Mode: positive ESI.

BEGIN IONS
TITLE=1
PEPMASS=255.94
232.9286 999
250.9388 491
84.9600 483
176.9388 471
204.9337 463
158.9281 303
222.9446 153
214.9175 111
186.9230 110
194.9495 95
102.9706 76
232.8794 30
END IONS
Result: Likely inorganic or metal-containing ion. Estimated probability 0.80. It comes off at 0.8 min.

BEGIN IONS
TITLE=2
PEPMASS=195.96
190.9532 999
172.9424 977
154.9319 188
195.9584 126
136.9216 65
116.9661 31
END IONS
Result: Likely inorganic or metal-containing ion. Estimated probability 0.80. It comes off at 0.8 min.

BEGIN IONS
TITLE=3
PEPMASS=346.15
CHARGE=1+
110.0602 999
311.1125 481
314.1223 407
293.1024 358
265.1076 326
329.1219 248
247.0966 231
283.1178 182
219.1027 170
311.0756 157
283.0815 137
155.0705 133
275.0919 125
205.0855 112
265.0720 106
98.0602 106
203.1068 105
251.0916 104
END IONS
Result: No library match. No confident formula. Small ions: 155.0705 C8H11O3+, 110.0602 C6H8NO+, 98.0602 C5H8NO+. It comes off at 3.0 min.

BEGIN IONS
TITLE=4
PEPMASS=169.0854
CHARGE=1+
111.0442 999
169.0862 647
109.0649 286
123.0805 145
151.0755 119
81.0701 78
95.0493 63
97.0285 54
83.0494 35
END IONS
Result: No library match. No confident formula. Small ions: 123.0805 C8H11O+, 111.0442 C6H7O2+, 109.0649 C7H9O+, 97.0285 C5H5O2+, 95.0493 C6H7O+, 81.0701 C6H9+. It comes off at 3.3 min.

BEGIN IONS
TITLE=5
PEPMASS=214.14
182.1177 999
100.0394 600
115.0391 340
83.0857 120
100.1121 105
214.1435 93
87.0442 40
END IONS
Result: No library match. No confident formula. Small ions: 100.1121 C6H14N+. It comes off at 5.8 min.

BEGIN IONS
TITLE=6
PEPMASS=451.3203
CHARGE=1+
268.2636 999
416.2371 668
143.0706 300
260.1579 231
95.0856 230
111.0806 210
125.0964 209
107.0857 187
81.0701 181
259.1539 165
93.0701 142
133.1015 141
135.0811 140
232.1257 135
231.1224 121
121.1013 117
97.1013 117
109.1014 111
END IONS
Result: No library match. No confident formula. Small ions: 143.0706 C7H11O3+, 135.0811 C9H11O+, 133.1015 C10H13+, 125.0964 C8H13O+, 121.1013 C9H13+, 111.0806 C7H11O+, 109.1014 C8H13+, 107.0857 C8H11+, 97.1013 C7H13+, 95.0856 C7H11+, 93.0701 C7H9+, 81.0701 C6H9+. It comes off at 9.6 min.

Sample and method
Source given for the study: environmental samples
Acquired on: Q Exactive
Extract: solid-phase extraction (PPL)
Setting: coral reef, Moorea
Material: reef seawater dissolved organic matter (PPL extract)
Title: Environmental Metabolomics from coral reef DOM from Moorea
